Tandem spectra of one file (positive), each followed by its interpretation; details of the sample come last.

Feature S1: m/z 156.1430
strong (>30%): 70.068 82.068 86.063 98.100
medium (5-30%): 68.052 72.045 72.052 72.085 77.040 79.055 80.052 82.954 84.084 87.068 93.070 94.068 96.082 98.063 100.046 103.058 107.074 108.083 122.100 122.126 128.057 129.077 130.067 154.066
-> No formula scored well. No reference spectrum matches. It comes off at 1.0 min.

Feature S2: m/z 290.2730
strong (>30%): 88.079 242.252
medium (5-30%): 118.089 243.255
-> Best ion formula, uncertain: C16H36NO3+. Much of the strong signal is not assigned to this ion. It comes off at 1.1 min.

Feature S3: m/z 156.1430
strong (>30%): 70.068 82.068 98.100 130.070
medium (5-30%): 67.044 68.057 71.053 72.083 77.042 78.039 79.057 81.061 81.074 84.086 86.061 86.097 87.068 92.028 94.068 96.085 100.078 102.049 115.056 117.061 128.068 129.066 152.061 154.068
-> No formula scored well. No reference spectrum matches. It comes off at 0.9 min.

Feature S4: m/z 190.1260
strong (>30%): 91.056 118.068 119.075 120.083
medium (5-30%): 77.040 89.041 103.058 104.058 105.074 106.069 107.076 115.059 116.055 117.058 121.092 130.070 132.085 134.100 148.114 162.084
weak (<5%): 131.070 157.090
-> Low-mass fragments fit 148.114 C10H14N+. No formula scored well. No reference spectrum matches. It comes off at 1.1 min.

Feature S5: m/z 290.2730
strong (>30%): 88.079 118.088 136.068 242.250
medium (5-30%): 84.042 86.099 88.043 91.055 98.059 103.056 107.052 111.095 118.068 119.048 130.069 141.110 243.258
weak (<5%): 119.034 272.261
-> Best ion formula, uncertain: C16H36NO3+. Much of the strong signal is not assigned to this ion. It comes off at 0.9 min.

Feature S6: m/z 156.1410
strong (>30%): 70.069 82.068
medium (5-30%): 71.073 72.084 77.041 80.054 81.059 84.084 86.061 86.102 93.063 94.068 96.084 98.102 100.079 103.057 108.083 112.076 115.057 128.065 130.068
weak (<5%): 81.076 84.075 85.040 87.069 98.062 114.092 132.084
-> Losses from the precursor: C4H8 to 100.079. Low-mass fragments fit 112.076 C6H10NO+, 86.061 C4H8NO+. No formula scored well. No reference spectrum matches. It comes off at 0.9 min.

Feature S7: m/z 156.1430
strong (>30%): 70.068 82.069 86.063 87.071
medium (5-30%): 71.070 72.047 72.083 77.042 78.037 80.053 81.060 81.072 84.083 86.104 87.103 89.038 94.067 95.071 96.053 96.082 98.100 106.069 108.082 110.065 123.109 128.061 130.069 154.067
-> No formula scored well. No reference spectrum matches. It comes off at 0.9 min.

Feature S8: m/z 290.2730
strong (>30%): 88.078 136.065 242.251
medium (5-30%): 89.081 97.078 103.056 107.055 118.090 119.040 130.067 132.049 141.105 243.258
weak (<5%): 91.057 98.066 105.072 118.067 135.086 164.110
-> Best ion formula, uncertain: C16H36NO3+. Much of the strong signal is not assigned to this ion. It comes off at 0.9 min.

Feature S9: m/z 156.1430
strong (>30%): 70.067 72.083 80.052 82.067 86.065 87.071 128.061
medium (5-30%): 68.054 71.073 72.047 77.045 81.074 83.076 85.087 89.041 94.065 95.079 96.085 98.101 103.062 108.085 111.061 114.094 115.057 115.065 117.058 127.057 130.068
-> No formula scored well. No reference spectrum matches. It comes off at 1.0 min.

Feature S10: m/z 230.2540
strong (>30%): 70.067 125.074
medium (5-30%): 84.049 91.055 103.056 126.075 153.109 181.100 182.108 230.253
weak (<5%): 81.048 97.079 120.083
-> No formula scored well. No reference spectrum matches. It comes off at 1.0 min.

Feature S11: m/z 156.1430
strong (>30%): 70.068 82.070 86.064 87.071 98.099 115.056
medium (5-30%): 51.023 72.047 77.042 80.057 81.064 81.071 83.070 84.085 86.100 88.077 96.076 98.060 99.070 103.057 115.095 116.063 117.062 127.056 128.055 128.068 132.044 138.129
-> No formula scored well. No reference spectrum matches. It comes off at 1.0 min.

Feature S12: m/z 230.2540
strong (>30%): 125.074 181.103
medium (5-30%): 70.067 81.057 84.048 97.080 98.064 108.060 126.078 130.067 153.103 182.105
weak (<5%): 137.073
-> No formula scored well. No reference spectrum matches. It comes off at 1.0 min.

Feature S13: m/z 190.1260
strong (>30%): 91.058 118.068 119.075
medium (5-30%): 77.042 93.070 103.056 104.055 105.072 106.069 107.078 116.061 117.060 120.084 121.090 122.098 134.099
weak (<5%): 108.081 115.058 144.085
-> Low-mass fragments fit 122.098 C8H12N+. No formula scored well. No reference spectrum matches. It comes off at 1.1 min.

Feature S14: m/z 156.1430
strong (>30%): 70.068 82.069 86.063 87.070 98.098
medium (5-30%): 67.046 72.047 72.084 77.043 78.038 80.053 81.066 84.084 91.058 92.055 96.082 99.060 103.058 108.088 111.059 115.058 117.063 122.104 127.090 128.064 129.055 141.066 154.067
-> No formula scored well. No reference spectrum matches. It comes off at 0.9 min.

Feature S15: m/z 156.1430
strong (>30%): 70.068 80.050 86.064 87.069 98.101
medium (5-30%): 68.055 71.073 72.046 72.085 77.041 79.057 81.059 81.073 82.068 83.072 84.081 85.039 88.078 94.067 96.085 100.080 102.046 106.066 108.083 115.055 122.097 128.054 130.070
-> Losses from the precursor: C4H8 to 100.080. No formula scored well. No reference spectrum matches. It comes off at 1.0 min.

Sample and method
Organism or sample type: Bacillus velezensis and Burkholderia glumae
Acquired on: Xevo G2 Q-Tof
Preparation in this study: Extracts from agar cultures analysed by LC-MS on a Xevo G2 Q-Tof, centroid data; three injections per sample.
Study design: Bacillus velezensis was grown alone and in co-culture with the pathogens Burkholderia glumae, Gaeumannomyces graminis and Rhizoctonia solani on LB or PDA. Extracts from monocultures, co-culture zones and interaction zones were compared with medium blanks to study metabolites produced during antagonism.
Sample: treatment: co-culture with B. glumae; setting: co-culture zone, B. velezensis side
Study: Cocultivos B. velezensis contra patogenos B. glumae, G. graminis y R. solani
Keywords: coculture
